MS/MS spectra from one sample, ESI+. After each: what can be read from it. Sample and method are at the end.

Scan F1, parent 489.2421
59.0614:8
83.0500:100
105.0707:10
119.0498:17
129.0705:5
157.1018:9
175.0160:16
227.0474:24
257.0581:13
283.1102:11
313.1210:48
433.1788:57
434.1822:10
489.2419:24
Low-mass fragments fit 129.0705 C10H9+, 105.0707 C8H9+, 59.0614 C2H7N2+. Formula candidates: C26H37N2O5S+, score 0.17. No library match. RT = 3.4 min

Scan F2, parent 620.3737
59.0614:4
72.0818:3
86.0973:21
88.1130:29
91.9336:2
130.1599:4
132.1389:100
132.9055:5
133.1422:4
Low-mass fragments fit 132.1389 C7H18NO+, 88.1130 C5H14N+, 86.0973 C5H12N+. No confident formula. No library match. RT = 3.4 min

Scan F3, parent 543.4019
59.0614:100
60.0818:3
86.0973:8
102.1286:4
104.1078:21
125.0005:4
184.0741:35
Low-mass fragments fit 104.1078 C5H14NO+, 86.0973 C5H12N+, 59.0614 C2H7N2+. Possible markers: 104.1078 (choline). No confident formula. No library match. RT = 3.4 min

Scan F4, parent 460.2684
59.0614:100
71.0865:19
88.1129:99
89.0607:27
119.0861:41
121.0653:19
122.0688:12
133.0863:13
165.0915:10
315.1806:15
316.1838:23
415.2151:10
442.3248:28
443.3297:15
Low-mass fragments fit 119.0861 C9H11+, 89.0607 C4H9O2+, 88.1129 C5H14N+, 71.0865 C5H11+, 59.0614 C2H7N2+. Possible markers: 89.0607 (polyethylene glycol unit). No confident formula. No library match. RT = 3.3 min

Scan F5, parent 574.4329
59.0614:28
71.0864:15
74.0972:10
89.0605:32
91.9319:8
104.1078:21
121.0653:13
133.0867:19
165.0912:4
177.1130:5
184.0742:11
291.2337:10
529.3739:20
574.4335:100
Low-mass fragments fit 104.1078 C5H14NO+, 89.0605 C4H9O2+, 74.0972 C4H12N+, 71.0864 C5H11+, 59.0614 C2H7N2+. Possible markers: 104.1078 (choline), 89.0605 (polyethylene glycol unit). No confident formula. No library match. RT = 3.3 min

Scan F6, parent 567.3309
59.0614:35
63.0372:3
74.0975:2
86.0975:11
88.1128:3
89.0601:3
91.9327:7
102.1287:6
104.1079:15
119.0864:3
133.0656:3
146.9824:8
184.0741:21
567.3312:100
Low-mass fragments fit 119.0864 C9H11+, 104.1079 C5H14NO+, 102.1287 C6H16N+, 89.0601 C4H9O2+, 88.1128 C5H14N+, 86.0975 C5H12N+, 74.0975 C4H12N+, 59.0614 C2H7N2+. Possible markers: 104.1079 (choline). No confident formula. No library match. RT = 3.4 min

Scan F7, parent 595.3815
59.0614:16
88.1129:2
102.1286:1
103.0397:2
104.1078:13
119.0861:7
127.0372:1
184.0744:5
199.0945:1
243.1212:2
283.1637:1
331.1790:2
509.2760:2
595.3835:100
Best ion formula, uncertain: C31H56NaO9+. This ion alone may not settle the call. RT = 3.2 min

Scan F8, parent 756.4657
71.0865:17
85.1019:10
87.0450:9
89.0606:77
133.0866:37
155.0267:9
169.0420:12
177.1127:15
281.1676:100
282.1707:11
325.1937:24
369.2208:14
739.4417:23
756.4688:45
Precursor loses NH3 to 739.4417. Low-mass fragments fit 89.0606 C4H9O2+, 87.0450 C4H7O2+, 85.1019 C6H13+, 71.0865 C5H11+. Possible markers: 89.0606 (polyethylene glycol unit). No confident formula. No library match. RT = 3.4 min

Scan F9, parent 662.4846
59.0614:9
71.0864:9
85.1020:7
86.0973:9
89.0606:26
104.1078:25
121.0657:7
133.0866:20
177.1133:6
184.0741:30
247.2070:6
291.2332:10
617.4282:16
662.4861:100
Precursor loses C2H7N to 617.4282. Low-mass fragments fit 104.1078 C5H14NO+, 89.0606 C4H9O2+, 86.0973 C5H12N+, 85.1020 C6H13+, 71.0864 C5H11+, 59.0614 C2H7N2+. Possible markers: 104.1078 (choline), 89.0606 (polyethylene glycol unit). No confident formula. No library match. RT = 3.2 min

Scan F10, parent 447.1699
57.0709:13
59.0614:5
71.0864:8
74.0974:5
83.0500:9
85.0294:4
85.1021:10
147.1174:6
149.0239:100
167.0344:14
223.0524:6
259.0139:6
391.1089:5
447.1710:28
Low-mass fragments fit 85.1021 C6H13+, 71.0864 C5H11+, 57.0709 C4H9+. No confident formula. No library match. RT = 3.3 min

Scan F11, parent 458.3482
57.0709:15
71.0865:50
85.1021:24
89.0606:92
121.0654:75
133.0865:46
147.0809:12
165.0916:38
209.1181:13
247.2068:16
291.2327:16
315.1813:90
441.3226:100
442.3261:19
Tentatively CCCCCCC(C)(C)c1ccc(OCCOCCOCCOCCOCCO)cc1 or a related isomer (C25H44O6, [M+NH4]+). Likely class: Benzene and substituted derivatives. Confidence 0.52. RT = 3.4 min.
Peak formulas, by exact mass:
57.0709 C4H9+
71.0865 C5H11+
85.1021 C6H13+
121.0654 C8H9O+
147.0809 C10H11O+
165.0916 C10H13O2+
209.1181 C12H17O3+
247.2068 C17H27O+
315.1813 C16H27O6+
441.3226 C25H45O6+ (loss of NH3)
Possible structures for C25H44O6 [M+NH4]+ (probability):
40% CCCCCCC(C)(C)c1ccc(OCCOCCOCCOCCOCCO)cc1
12% CCCCCCCCCc1ccc(OCCOCCOCCOCCOCCO)cc1
3% CCC(C)CCC(CC)c1ccc(OCCOCCOCCOCCOCCO)cc1
45% not listed

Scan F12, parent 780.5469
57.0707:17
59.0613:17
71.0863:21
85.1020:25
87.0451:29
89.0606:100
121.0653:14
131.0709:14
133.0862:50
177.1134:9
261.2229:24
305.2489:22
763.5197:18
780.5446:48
Best ion formula, uncertain: C40H78NO13+. Confidence 0.66. RT = 3.4 min.
Peak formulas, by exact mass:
57.0707 C4H9+
71.0863 C5H11+
85.1020 C6H13+
87.0451 C4H7O2+
89.0606 C4H9O2+
121.0653 C8H9O+
131.0709 C6H11O3+
133.0862 C6H13O3+
177.1134 C8H17O4+
261.2229 C18H29O+
305.2489 C20H33O2+
763.5197 C40H75O13+ (loss of NH3)
780.5446 C40H78NO13+ (precursor)

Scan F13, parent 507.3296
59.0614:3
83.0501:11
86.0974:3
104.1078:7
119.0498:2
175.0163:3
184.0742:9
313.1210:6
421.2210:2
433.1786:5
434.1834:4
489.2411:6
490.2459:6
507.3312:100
Low-mass fragments fit 104.1078 C5H14NO+, 86.0974 C5H12N+, 59.0614 C2H7N2+. Possible markers: 104.1078 (choline). No confident formula. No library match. RT = 3.5 min

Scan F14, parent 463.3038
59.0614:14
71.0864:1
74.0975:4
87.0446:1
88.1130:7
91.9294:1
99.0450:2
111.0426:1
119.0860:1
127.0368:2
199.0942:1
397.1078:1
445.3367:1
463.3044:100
Composition C25H44NaO6+; not identified further. This ion alone may not settle the call. RT = 3.4 min

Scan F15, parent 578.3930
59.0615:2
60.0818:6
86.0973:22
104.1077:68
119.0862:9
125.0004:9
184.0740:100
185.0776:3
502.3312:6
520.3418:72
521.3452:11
Low-mass fragments fit 119.0862 C9H11+, 104.1077 C5H14NO+, 86.0973 C5H12N+, 60.0818 C3H10N+. Possible markers: 104.1077 (choline). No confident formula. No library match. RT = 3.2 min

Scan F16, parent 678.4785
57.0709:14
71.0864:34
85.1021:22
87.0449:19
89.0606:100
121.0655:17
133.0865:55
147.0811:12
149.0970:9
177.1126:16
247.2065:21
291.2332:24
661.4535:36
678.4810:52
Tentatively CC(C)CCCCCCc1ccc(OCCOCCOCCOCCOCCOCCOCCOCCOCCOCCO)cc1 or a related isomer (C35H64O11, [M+NH4]+). Likely class: Phenol ethers. Confidence 0.52. RT = 3.3 min.
Peak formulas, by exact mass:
57.0709 C4H9+
71.0864 C5H11+
85.1021 C6H13+
87.0449 C4H7O2+
89.0606 C4H9O2+
121.0655 C8H9O+
133.0865 C6H13O3+
147.0811 C10H11O+
149.0970 C10H13O+
177.1126 C8H17O4+
247.2065 C17H27O+
291.2332 C19H31O2+
661.4535 C35H65O11+ (loss of NH3)
678.4810 C35H68NO11+ (precursor)
Possible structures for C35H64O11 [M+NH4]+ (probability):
29% CCCCCCCCCc1ccc(OCCOCCOCCOCCOCCOCCOCCOCCOCCOCCO)cc1
14% CCCCCCC(C)(C)c1ccc(OCCOCCOCCOCCOCCOCCOCCOCCOCCOCCO)cc1
6% CC(C)C(C)CC(C)(C)c1ccc(OCCOCCOCCOCCOCCOCCOCCOCCOCCOCCO)cc1
3% CC(C)CCCCCCc1ccc(OCCOCCOCCOCCOCCOCCOCCOCCOCCOCCO)cc1
48% not listed

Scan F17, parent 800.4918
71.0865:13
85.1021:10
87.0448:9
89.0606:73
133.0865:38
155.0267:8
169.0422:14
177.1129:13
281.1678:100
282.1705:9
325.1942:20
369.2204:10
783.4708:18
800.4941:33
Precursor loses NH3 to 783.4708. Low-mass fragments fit 89.0606 C4H9O2+, 87.0448 C4H7O2+, 85.1021 C6H13+, 71.0865 C5H11+. Possible markers: 89.0606 (polyethylene glycol unit). No confident formula. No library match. RT = 3.3 min

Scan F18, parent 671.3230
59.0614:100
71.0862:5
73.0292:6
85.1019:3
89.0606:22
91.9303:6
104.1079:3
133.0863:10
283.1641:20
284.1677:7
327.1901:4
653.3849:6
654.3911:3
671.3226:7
Low-mass fragments fit 89.0606 C4H9O2+, 73.0292 C3H5O2+, 71.0862 C5H11+, 59.0614 C2H7N2+. Possible markers: 89.0606 (polyethylene glycol unit). No confident formula. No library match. RT = 3.3 min

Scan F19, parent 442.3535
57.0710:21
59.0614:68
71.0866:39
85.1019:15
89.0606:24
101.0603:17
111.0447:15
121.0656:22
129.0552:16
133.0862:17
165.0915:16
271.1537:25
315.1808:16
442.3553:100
Composition C25H48NO5+; not identified further. This scan alone may not settle the call. Confidence 0.93. RT = 3.4 min.
Peak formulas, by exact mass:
57.0710 C4H9+
71.0866 C5H11+
85.1019 C6H13+
101.0603 C5H9O2+
111.0447 C6H7O2+
121.0656 C8H9O+
129.0552 C6H9O3+
165.0915 C10H13O2+
442.3553 C25H48NO5+ (precursor)

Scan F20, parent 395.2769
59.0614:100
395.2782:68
Composition C21H40NaO5+; not identified further. This ion alone may not settle the call. Some main peaks are unassigned, so the spectrum may be mixed. RT = 3.3 min

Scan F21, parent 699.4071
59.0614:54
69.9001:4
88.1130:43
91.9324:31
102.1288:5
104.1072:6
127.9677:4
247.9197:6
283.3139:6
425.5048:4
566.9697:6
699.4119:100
Low-mass fragments fit 104.1072 C5H14NO+, 102.1288 C6H16N+, 88.1130 C5H14N+, 59.0614 C2H7N2+. No confident formula. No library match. RT = 3.2 min

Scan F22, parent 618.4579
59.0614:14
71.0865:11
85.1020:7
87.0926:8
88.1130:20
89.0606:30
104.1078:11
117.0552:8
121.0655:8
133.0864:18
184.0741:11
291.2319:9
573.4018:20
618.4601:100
Precursor loses C2H7N to 573.4018. Low-mass fragments fit 117.0552 C5H9O3+, 104.1078 C5H14NO+, 89.0606 C4H9O2+, 88.1130 C5H14N+, 87.0926 C4H11N2+, 85.1020 C6H13+, 71.0865 C5H11+, 59.0614 C2H7N2+. Possible markers: 104.1078 (choline), 89.0606 (polyethylene glycol unit). No confident formula. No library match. RT = 3.4 min

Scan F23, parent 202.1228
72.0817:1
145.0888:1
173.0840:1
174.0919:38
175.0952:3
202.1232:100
[M+H]+ of C13H15NO; best candidate, uncertain: 6-ethoxy-2,4-dimethylquinoline, CCOc1ccc2nc(C)cc(C)c2c1. Confidence 0.66. RT = 3.4 min.
Peak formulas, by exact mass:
174.0919 C11H12NO+ (loss of C2H4)
202.1232 C13H16NO+ (precursor)
Possible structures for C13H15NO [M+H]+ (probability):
66% 6-ethoxy-2,4-dimethylquinoline, CCOc1ccc2nc(C)cc(C)c2c1
34% not listed

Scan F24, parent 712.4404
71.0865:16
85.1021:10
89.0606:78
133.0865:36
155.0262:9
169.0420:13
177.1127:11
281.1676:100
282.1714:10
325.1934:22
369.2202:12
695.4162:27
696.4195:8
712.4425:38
Precursor loses NH3 to 695.4162. Formula candidates: C36H62N3O11+, score 0.56; C34H67NO12P+, score 0.13. If right, neutral C36H58N2O11, [M+NH4]+. If C36H62N3O11+: main product ions: 695.4162 C36H59N2O11+, 369.2202 C22H29N2O3+, 325.1934 C20H25N2O2+, 281.1676 C18H21N2O+, 177.1127 C8H17O4+, 133.0865 C6H13O3+, 89.0606 C4H9O2+, 85.1021 C6H13+, 71.0865 C5H11+. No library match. RT = 3.4 min

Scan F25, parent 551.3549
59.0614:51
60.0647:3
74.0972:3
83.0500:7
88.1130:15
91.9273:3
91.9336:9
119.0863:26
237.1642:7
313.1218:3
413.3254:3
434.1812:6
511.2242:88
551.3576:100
Composition C29H52NaO8+; not identified further. This ion alone may not settle the call. Some main peaks are unassigned, so the spectrum may be mixed. RT = 3.5 min

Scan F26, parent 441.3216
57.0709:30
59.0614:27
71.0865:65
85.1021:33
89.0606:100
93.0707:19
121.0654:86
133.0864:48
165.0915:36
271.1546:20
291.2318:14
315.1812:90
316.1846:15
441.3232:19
Tentatively CCCCCCC(C)(C)c1ccc(OCCOCCOCCOCCOCCO)cc1 or a related isomer (C25H44O6, [M+H]+). Likely class: Benzene and substituted derivatives. Confidence 0.51. RT = 3.5 min.
Peak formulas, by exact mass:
57.0709 C4H9+
71.0865 C5H11+
85.1021 C6H13+
93.0707 C7H9+
121.0654 C8H9O+
165.0915 C10H13O2+
271.1546 C14H23O5+
291.2318 C19H31O2+
315.1812 C16H27O6+
441.3232 C25H45O6+ (precursor)
Possible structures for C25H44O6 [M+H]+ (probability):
19% CCCCCCC(C)(C)c1ccc(OCCOCCOCCOCCOCCO)cc1
13% CCCCCCCCCc1ccc(OCCOCCOCCOCCOCCO)cc1
68% not listed

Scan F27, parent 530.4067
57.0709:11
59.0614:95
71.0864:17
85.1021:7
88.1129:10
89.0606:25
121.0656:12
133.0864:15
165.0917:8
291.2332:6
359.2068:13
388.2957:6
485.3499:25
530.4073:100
Best ion formula, uncertain: C29H56NO7+. Confidence 0.61. RT = 3.3 min.
Peak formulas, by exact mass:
57.0709 C4H9+
71.0864 C5H11+
85.1021 C6H13+
121.0656 C8H9O+
165.0917 C10H13O2+
291.2332 C19H31O2+
359.2068 C18H31O7+
485.3499 C27H49O7+ (loss of C2H7N)
530.4073 C29H56NO7+ (precursor)

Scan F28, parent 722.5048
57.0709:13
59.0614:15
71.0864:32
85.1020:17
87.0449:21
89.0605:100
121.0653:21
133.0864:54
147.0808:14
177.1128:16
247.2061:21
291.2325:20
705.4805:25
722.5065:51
Tentatively CCCCCCCCCc1ccc(OCCOCCOCCOCCOCCOCCOCCOCCOCCOCCOCCO)cc1 or a related isomer (C37H68O12, [M+NH4]+). Likely class: Phenol ethers. Confidence 0.52. RT = 3.3 min.
Peak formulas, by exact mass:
57.0709 C4H9+
71.0864 C5H11+
85.1020 C6H13+
87.0449 C4H7O2+
89.0605 C4H9O2+
121.0653 C8H9O+
133.0864 C6H13O3+
147.0808 C10H11O+
177.1128 C8H17O4+
247.2061 C17H27O+
291.2325 C19H31O2+
705.4805 C37H69O12+ (loss of NH3)
722.5065 C37H72NO12+ (precursor)
Possible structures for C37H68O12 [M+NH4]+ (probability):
37% CCCCCCCCCc1ccc(OCCOCCOCCOCCOCCOCCOCCOCCOCCOCCOCCO)cc1
11% CCCCCCC(C)(C)c1ccc(OCCOCCOCCOCCOCCOCCOCCOCCOCCOCCOCCO)cc1
6% CCC(C)CCC(CC)c1ccc(OCCOCCOCCOCCOCCOCCOCCOCCOCCOCCOCCO)cc1
46% not listed

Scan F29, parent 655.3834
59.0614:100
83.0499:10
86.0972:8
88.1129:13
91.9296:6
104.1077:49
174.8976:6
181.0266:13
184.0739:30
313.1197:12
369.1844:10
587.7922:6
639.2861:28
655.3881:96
Low-mass fragments fit 104.1077 C5H14NO+, 88.1129 C5H14N+, 86.0972 C5H12N+, 59.0614 C2H7N2+. Possible markers: 104.1077 (choline). No confident formula. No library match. RT = 3.3 min

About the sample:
Source: Homo sapiens
Acquired on: Q-Exactive
Preparation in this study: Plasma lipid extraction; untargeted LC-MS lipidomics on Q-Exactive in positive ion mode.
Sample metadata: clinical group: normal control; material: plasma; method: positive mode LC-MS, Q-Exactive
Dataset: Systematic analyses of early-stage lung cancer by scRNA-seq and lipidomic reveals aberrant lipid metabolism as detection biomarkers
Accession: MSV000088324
